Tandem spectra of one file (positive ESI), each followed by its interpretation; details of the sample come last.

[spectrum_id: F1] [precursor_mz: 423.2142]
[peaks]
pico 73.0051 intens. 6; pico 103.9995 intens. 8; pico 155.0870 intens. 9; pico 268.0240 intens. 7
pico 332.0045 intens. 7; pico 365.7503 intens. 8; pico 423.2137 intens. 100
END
Ion formula probably C24H32NaO5+. Another ion of the same compound would help confirm this. Retention time: 3.1 min. Energy setting: 23.

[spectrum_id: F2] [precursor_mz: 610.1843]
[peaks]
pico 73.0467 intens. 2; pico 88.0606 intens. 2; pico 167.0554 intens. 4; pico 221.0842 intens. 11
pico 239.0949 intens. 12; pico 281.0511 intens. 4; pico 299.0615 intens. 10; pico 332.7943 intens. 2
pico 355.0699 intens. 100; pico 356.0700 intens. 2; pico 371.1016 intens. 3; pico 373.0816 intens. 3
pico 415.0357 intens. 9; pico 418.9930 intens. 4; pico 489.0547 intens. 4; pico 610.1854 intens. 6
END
Reads as siloxane background ion. (p = 0.95). Retention time: 3.1 min. Energy setting: 23.

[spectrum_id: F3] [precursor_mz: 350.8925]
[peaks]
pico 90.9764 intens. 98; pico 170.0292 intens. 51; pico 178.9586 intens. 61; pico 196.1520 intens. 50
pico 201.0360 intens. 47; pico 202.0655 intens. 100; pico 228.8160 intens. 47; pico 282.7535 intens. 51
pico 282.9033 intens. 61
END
Reads as inorganic or metal-containing ion. This scan alone may not settle the call. (p = 0.78). Retention time: 3.1 min. Energy setting: 23.

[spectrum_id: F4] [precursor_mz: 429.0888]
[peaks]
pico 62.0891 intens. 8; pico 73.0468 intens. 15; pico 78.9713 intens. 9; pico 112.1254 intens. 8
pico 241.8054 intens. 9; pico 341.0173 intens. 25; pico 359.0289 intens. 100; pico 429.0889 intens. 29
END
Reads as siloxane background ion. (p = 0.95). Retention time: 3.2 min. Energy setting: 23.

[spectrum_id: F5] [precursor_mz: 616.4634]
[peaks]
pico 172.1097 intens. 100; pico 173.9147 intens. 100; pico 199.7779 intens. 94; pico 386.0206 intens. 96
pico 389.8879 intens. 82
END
The ion is C30H66NO11+. This scan alone may not settle the call. Much of the strong signal is not assigned to this ion. Retention time: 3.2 min. Energy setting: 23.

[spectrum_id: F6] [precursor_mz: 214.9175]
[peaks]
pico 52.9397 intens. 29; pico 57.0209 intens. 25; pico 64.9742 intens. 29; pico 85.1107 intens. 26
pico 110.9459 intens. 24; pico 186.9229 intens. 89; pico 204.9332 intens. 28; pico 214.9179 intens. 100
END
Reads as inorganic or metal-containing ion. (p = 0.65). Retention time: 3.2 min. Energy setting: 23.

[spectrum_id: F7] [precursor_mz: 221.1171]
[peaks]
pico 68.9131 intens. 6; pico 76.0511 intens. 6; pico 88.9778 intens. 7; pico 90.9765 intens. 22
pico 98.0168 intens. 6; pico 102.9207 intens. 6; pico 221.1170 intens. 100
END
Ion formula probably C13H17O3+. This scan alone may not settle the call. Retention time: 3.2 min. Energy setting: 23.

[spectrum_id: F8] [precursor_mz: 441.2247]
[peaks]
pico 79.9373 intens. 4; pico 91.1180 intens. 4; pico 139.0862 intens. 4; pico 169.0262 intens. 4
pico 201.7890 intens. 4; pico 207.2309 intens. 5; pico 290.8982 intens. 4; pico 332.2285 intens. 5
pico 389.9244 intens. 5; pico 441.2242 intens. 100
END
Ion formula probably C24H34NaO6+. This scan alone may not settle the call. Retention time: 3.2 min. Energy setting: 23.

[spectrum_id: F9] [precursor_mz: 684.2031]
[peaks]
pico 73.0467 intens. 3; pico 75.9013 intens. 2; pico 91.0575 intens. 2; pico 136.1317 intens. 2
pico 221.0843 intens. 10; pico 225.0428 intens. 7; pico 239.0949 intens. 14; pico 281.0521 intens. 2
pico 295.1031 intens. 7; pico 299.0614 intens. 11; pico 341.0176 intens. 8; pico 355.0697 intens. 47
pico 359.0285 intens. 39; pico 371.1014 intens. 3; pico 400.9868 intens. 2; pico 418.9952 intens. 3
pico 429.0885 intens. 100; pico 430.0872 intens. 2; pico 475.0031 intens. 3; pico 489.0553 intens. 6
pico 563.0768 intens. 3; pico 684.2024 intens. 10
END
Reads as siloxane background ion. (p = 0.95). Retention time: 3.2 min. Energy setting: 23.

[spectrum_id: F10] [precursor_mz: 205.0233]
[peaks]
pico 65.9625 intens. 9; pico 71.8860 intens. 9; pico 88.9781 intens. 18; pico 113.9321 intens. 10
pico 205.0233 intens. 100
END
Reads as inorganic or metal-containing ion. (p = 0.65) The spectrum may be mixed. Retention time: 3.2 min. Energy setting: 23.

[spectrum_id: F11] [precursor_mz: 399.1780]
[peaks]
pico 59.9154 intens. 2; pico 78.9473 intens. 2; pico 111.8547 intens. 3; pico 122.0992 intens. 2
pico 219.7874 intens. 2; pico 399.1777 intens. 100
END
Ion formula probably C21H28NaO6+. This scan alone may not settle the call. Retention time: 3.3 min. Energy setting: 23.

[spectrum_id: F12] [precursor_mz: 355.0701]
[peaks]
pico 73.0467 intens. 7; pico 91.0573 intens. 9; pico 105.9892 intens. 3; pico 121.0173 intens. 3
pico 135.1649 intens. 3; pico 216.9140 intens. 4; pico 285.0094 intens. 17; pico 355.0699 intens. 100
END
Reads as siloxane background ion. (p = 0.95). Retention time: 3.3 min. Energy setting: 23.

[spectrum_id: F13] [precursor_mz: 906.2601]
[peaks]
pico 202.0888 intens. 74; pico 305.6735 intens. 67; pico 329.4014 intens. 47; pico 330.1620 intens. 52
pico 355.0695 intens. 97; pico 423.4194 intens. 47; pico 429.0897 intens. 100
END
Reads as siloxane background ion. This scan alone may not settle the call. (p = 0.93). Retention time: 3.3 min. Energy setting: 23.

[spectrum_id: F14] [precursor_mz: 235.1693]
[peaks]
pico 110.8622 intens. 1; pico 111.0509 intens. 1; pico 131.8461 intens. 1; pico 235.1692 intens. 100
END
The ion is C15H23O2+. This scan alone may not settle the call. Retention time: 3.3 min. Energy setting: 23.

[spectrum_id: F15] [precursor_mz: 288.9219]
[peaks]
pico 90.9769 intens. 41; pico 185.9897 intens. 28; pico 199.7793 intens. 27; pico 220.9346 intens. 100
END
Reads as inorganic or metal-containing ion. (p = 0.65). Retention time: 3.3 min. Energy setting: 23.

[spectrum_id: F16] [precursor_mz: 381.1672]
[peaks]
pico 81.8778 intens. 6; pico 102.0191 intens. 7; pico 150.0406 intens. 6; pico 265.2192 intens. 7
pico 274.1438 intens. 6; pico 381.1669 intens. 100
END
Ion formula probably C21H26NaO5+. Another ion of the same compound would help confirm this. Retention time: 3.3 min. Energy setting: 23.

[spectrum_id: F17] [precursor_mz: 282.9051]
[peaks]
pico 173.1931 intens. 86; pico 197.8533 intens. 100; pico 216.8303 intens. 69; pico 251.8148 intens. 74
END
Reads as inorganic or metal-containing ion. (p = 0.65). Retention time: 3.3 min. Energy setting: 23.

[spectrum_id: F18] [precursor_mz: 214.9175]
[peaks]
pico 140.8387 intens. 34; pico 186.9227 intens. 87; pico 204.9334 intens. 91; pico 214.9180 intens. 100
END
Ion formula probably C5HClNaO4S+. This scan alone may not settle the call. Retention time: 3.3 min. Energy setting: 23.

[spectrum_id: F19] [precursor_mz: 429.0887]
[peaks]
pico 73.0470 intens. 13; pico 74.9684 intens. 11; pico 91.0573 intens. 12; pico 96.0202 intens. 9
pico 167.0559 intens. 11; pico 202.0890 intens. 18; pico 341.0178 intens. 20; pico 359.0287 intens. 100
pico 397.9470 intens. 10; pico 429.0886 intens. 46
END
Reads as siloxane background ion. (p = 0.95). Retention time: 3.3 min. Energy setting: 23.

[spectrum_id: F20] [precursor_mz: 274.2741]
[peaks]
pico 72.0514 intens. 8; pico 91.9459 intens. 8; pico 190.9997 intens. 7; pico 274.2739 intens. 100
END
Ion formula probably C16H36NO2+. This scan alone may not settle the call. Retention time: 3.4 min. Energy setting: 23.

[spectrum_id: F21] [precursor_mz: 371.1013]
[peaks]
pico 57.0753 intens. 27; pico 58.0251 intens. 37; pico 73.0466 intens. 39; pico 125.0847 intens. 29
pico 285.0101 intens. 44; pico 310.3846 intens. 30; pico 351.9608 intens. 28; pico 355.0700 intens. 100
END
Reads as siloxane background ion. This scan alone may not settle the call. (p = 0.93). Retention time: 3.4 min. Energy setting: 23.

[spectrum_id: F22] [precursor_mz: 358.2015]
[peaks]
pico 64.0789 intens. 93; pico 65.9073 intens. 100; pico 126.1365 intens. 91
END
Ion formula probably C21H28NO4+. This scan alone may not settle the call. Retention time: 3.4 min. Energy setting: 23.

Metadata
Organism: Homo sapiens
Instrument: Thermo Orbitrap Exploris 240
Preparation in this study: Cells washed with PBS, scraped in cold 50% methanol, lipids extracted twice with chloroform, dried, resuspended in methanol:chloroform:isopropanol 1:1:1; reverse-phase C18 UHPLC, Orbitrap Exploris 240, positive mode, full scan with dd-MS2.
Treatment: HCMV infection (TB40/E-GFP)
Time: 48 hours post infection
Material: cultured fibroblast cells
Strain: HFF-hTERT fibroblasts
Sample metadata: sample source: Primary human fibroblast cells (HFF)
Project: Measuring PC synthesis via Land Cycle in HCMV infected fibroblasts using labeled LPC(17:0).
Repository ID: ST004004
